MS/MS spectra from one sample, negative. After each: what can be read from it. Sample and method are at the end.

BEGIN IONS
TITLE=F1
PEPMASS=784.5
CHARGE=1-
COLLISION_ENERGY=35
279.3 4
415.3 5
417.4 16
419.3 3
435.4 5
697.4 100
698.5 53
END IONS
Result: Tentatively the lipid PS 36:3 (C42H76NO10P, [M-H]-). A better scan would help confirm this. Estimated probability 0.68. It comes off at 82.7 min.

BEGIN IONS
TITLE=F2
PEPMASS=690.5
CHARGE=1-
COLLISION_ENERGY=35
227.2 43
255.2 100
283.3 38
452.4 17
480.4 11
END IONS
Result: C37H73NO8P-; most likely C37H74NO8P as [M-H]-. No structure assigned. Likely class: Glycerophospholipids. Estimated probability 0.74. It comes off at 84.1 min.
Possible structures for C37H74NO8P [M-H]- (probability): CCCCCCCCCCCCCCCC(=O)OCC(COP(=O)(O)OCCN(C)C)OC(=O)CCCCCCCCCCCCC 0.17; CCCCCCCCCCCCCCCC(=O)OCC(COP(=O)(O)OCCCCN)OC(=O)CCCCCCCCCCCCC 0.04; other 0.79

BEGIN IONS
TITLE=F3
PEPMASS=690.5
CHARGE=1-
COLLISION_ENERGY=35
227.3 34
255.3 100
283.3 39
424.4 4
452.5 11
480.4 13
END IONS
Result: Best ion formula, uncertain: C37H73NO8P-. It comes off at 83.3 min.

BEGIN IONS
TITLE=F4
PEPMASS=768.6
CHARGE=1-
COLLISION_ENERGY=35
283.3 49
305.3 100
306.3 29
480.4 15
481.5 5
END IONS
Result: C43H79NO8P-; most likely C43H80NO8P as [M-H]-. No structure assigned. A better scan would help confirm this. Estimated probability 0.70. It comes off at 83.6 min.

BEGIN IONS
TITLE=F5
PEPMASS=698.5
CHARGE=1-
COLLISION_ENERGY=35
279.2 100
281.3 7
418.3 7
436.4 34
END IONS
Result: Best ion formula, uncertain: C39H73NO7P-. It comes off at 84.0 min.

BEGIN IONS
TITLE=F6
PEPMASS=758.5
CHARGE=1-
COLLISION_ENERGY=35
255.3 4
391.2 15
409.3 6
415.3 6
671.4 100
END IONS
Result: Best ion formula, uncertain: C40H73NO10P-. Estimated probability 0.69. It comes off at 83.3 min.

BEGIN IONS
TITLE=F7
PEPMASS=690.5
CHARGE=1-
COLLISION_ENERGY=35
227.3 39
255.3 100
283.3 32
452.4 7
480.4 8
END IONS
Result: Best ion formula, uncertain: C37H73NO8P-. It comes off at 82.9 min.

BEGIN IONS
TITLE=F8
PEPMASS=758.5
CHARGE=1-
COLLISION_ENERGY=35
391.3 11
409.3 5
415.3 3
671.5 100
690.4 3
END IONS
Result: Best ion formula, uncertain: C40H73NO10P-. It comes off at 84.2 min.

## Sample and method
Listed for the study as a whole: food metagenome, blank sample
MS platform: LTQ-FT (Thermo Fisher Scientific)
This injection: organism: food metagenome; food: Cheeses (processed)
Project: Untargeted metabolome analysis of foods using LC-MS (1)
